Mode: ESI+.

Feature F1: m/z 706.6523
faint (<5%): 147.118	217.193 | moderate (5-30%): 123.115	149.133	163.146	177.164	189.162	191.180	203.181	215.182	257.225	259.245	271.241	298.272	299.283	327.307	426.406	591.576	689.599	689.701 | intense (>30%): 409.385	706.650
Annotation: Ion C48H84NO2+, likely [M+NH4]+ of C48H80O2; structure open. This scan alone may not settle the call. RT 9.9 min.
Structure candidates for C48H80O2 [M+NH4]+, most likely first: 0.29 CCCCCC=CCC=CCCCCCCCCCC(=O)OC1CCC2(C)C(=CCC3C2CCC2(C)C(C(C)C=CC(C)C(C)C)CCC32)C1; 0.04 C=C(C)C1CCC2(C)CCC3(C)C(CCC4C5(C)CCC(OC(=O)CCCCCCCC=CCC=CCCCCC)C(C)(C)C5CCC43C)C12; 0.03 SE 28:1/20:3, CCCCCC=CCC=CCC=CCCCCCCC(=O)OC1CCC2(C)C(=CCC3C2CCC2(C)C(C(C)CCC(C)C(C)C)CCC32)C1; 0.64 not listed

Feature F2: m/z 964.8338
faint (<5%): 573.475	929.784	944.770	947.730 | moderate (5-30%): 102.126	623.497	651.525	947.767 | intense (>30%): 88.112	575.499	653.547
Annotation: Ion formula probably C62H110NO6+. This scan alone may not settle the call. RT 9.9 min.

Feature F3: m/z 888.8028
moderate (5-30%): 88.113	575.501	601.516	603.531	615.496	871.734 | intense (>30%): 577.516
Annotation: The ion is C56H106NO6+. This scan alone may not settle the call. RT 9.9 min.

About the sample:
Run type: pooled QC
Method: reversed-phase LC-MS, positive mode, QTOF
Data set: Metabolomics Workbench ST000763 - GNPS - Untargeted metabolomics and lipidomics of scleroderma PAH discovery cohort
